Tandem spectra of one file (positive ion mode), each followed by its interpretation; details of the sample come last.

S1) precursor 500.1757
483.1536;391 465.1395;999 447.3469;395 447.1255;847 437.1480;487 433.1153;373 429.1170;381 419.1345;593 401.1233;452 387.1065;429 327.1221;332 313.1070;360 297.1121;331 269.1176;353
Ion formula probably C22H30NO12+. tR 223 s.
Fragment ions: 269.1176 C17H17O3+; 327.1221 C19H19O5+; 387.1065 C20H19O8+; 401.1233 C21H21O8+ (CH9NO4 lost); 419.1345 C21H23O9+ (CH7NO3 lost); 429.1170 C22H21O9+ (H9NO3 lost); 465.1395 C22H25O11+ (H2O + NH3 lost)

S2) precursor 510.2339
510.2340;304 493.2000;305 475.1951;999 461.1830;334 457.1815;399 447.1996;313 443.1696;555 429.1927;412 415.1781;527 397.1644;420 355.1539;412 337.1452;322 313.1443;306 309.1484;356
Ion formula probably C25H36NO10+. tR 419 s.
Fragment ions: 313.1443 C19H21O4+; 397.1644 C23H25O6+; 429.1927 C24H29O7+ (CH7NO3 lost); 443.1696 C24H27O8+ (CH9NO2 lost); 447.1996 C24H31O8+ (CH5NO2 lost); 475.1951 C25H31O9+ (H2O + NH3 lost); 510.2340 C25H36NO10+ (precursor)

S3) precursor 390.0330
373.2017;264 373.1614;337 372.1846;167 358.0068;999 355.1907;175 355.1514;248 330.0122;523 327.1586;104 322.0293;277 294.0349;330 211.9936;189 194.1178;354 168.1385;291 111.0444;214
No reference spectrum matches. Ranked ion formulas (unconfirmed): C16H18Cl2NO4S+ (score 0.11, explains 68%). Neutral losses: CH4O to 358.0068, C2H4O2 to 330.0122. By mass alone: 168.1385 C10H18NO+, 111.0444 C6H7O2+. tR 492 s.

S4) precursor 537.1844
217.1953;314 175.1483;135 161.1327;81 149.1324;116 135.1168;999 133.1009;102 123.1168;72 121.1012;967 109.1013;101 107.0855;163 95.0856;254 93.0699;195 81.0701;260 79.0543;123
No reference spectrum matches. Ranked ion formulas (unconfirmed): C40H25O2+ (score 0.14, explains 97%). By mass alone: 161.1327 C12H17+, 149.1324 C11H17+, 135.1168 C10H15+, 133.1009 C10H13+, 123.1168 C9H15+, 121.1012 C9H13+, 109.1013 C8H13+, 107.0855 C8H11+, 95.0856 C7H11+, 93.0699 C7H9+, 81.0701 C6H9+, 79.0543 C6H7+. tR 604 s.

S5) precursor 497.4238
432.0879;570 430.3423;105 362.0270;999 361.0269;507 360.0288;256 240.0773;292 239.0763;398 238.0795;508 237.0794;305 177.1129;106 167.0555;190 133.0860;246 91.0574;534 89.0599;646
Ion formula C26H58NO7+; adduct and structure open. The selected precursor is its M+1 isotope peak. tR 680 s.

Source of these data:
Source given for the study: environmental samples
Acquired on: Q Exactive
Material: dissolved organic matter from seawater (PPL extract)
Extract: solid phase extraction (PPL), methanol
Method: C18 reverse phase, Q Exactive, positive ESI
Project: Lab ETNP 2017 and 2018
